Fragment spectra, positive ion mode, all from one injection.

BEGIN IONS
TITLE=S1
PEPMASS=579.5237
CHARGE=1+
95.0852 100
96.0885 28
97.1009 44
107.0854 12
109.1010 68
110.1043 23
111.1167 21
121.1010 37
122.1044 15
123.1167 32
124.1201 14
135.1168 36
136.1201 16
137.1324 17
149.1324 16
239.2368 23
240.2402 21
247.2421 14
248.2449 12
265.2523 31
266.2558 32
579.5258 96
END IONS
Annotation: Ranked ion formulas (unconfirmed): C39H67N2O+ 0.10. Fragments with one fitting formula: 135.1168 C10H15+, 121.1010 C9H13+, 109.1010 C8H13+, 97.1009 C7H13+, 95.0852 C7H11+. Eluted at 2885 s.

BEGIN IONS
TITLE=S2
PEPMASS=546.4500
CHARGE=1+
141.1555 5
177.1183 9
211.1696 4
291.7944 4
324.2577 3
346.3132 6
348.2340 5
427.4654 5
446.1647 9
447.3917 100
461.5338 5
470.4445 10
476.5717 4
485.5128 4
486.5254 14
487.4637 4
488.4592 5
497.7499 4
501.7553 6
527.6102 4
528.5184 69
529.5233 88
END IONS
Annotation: Best ion formula, uncertain: C34H60NO4+. This scan alone may not settle the call. Much of the strong signal is not assigned to this ion. Eluted at 2839 s.

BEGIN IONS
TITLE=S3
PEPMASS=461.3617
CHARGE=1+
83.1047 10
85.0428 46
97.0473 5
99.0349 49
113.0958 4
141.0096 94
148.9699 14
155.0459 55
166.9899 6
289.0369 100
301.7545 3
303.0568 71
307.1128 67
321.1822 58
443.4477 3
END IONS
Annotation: Best ion formula, uncertain: C29H49O4+. This ion alone may not settle the call. Much of the strong signal is not assigned to this ion. Eluted at 2887 s.

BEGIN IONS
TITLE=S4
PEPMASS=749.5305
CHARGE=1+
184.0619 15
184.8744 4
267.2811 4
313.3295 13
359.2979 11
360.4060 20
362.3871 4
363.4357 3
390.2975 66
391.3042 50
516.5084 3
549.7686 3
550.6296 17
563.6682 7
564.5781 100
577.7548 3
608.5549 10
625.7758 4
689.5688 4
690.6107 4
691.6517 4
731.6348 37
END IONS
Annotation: Best ion formula, uncertain: C40H78O10P+. This scan alone may not settle the call. Eluted at 2823 s.

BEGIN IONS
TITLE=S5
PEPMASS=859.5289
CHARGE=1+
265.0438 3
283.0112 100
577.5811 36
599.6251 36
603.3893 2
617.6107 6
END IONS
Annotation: Best ion formula, uncertain: C43H81NaO13P+. This scan alone may not settle the call. Eluted at 2883 s.

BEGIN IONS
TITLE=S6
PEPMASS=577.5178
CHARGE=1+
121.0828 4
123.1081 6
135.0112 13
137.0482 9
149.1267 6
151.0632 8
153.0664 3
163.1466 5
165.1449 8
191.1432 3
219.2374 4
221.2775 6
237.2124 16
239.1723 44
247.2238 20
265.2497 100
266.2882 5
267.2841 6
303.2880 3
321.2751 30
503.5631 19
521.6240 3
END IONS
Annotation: Best ion formula, uncertain: C37H69O4+. This scan alone may not settle the call. Much of the strong signal is not assigned to this ion. Eluted at 2901 s.

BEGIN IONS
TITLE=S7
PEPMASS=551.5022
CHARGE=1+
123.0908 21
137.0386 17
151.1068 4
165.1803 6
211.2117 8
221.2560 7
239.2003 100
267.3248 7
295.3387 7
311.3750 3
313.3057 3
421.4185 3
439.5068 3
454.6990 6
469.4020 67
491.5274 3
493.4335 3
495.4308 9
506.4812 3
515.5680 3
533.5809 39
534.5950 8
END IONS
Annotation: Best ion formula, uncertain: C35H67O4+. Eluted at 2873 s.

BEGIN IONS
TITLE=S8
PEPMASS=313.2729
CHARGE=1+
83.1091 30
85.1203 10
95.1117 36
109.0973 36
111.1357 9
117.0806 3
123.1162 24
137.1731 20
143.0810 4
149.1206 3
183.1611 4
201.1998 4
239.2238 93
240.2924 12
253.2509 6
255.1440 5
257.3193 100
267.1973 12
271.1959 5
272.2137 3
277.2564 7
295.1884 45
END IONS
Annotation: The ion is C19H37O3+. This scan alone may not settle the call. Much of the strong signal is not assigned to this ion. Eluted at 2820 s.

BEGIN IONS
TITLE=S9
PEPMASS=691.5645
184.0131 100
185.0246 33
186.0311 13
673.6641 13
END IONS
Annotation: Reads as inorganic or metal-containing ion. This scan alone may not settle the call. Eluted at 2874 s.

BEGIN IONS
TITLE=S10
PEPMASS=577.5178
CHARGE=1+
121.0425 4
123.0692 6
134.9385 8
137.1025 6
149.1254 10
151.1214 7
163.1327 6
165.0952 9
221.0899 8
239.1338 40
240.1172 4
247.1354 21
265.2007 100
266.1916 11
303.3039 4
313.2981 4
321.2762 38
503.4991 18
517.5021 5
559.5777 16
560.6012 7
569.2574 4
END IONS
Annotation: Best ion formula, uncertain: C37H69O4+. This scan alone may not settle the call. Much of the strong signal is not assigned to this ion. Eluted at 2844 s.

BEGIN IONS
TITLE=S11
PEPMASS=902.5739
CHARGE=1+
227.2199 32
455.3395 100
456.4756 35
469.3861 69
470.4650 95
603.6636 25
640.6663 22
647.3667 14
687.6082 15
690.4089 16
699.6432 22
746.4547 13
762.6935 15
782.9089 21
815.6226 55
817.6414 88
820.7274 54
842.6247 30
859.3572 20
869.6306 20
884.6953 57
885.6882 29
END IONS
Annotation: Best ion formula, uncertain: C47H85NO13P+. This ion alone may not settle the call. Eluted at 2834 s.

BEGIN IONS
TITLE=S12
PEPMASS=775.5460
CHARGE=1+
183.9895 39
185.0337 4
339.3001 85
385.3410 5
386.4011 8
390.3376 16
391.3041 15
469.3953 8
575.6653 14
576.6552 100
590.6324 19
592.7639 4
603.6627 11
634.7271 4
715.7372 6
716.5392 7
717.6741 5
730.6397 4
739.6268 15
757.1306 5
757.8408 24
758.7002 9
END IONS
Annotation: Best ion formula, uncertain: C42H80O10P+. This scan alone may not settle the call. Much of the strong signal is not assigned to this ion. Eluted at 2821 s.

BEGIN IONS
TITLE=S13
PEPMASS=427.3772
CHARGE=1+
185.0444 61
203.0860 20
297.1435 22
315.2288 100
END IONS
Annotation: The ion is C26H51O4+. This scan alone may not settle the call. Much of the strong signal is not assigned to this ion. Eluted at 2861 s.

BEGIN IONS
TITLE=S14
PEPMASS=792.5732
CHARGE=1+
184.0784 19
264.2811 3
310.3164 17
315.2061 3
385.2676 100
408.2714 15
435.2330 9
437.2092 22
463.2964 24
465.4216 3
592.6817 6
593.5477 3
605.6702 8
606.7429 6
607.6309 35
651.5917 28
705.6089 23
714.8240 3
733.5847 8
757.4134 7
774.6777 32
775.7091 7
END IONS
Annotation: Best ion formula, uncertain: C42H83NO10P+. Eluted at 2841 s.

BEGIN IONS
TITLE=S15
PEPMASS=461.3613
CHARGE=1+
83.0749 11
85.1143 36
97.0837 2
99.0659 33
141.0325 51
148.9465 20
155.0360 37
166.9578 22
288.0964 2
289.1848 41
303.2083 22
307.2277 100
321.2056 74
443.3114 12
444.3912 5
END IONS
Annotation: Best ion formula, uncertain: C29H49O4+. Eluted at 2829 s.

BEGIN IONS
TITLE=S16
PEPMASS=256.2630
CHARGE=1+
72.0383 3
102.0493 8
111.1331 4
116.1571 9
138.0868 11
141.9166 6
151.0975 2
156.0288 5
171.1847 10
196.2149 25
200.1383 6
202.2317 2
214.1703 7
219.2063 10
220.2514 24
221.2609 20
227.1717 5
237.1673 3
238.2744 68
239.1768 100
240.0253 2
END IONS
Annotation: Best ion formula, uncertain: C16H34NO+. This scan alone may not settle the call. Much of the strong signal is not assigned to this ion. Eluted at 2876 s.

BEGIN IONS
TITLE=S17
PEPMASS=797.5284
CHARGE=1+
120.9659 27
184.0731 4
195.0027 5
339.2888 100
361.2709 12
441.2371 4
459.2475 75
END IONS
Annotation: Best ion formula, uncertain: C42H79NaO10P+. Eluted at 2859 s.

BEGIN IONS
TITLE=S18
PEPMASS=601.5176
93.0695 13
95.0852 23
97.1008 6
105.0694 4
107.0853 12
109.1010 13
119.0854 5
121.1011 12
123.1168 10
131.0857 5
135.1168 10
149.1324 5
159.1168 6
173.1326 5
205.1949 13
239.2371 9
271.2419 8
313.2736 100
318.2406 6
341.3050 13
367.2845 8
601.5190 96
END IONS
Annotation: Likely formula C39H70O5 ([M+H-H2O]+, ion C39H69O4+). Likely class: Glycerolipids. Eluted at 2910 s.

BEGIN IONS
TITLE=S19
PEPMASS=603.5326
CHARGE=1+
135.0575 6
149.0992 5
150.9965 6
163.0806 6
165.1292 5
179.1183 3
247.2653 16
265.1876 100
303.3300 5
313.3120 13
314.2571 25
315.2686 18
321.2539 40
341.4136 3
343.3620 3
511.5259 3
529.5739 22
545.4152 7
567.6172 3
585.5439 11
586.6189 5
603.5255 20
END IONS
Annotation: Best ion formula, uncertain: C39H71O4+. Much of the strong signal is not assigned to this ion. Eluted at 2902 s.

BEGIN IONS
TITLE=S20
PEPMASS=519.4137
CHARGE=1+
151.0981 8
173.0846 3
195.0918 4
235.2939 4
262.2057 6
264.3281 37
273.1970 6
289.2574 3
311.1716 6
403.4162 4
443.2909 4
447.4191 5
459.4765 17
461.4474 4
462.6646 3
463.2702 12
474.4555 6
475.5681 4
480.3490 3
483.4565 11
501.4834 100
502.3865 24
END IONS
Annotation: Best ion formula, uncertain: C31H55N2O4+. This scan alone may not settle the call. Eluted at 2853 s.

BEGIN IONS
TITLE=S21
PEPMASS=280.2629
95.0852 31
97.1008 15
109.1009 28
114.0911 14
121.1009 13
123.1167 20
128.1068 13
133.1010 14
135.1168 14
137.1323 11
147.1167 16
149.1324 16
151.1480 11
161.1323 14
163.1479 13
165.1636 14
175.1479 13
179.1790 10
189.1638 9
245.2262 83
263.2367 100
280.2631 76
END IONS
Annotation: Likely formula C18H33NO ([M+H]+, ion C18H34NO+). Likely class: Fatty Acyls. Eluted at 2897 s.

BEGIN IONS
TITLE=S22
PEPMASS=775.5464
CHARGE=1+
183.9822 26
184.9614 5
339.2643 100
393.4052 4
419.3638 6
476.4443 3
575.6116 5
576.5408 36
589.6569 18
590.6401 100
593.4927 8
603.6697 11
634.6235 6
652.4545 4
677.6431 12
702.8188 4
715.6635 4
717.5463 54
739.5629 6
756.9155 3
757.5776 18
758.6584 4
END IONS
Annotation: Best ion formula, uncertain: C42H80O10P+. This scan alone may not settle the call. Eluted at 2882 s.

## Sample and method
Organism: Homo sapiens
MS platform: LTQ Orbitrap Velos
This injection: material: Calu-3 2B4 cells; method: lipidomics, positive mode; time: 3 hours; treatment: mock infection
Dataset: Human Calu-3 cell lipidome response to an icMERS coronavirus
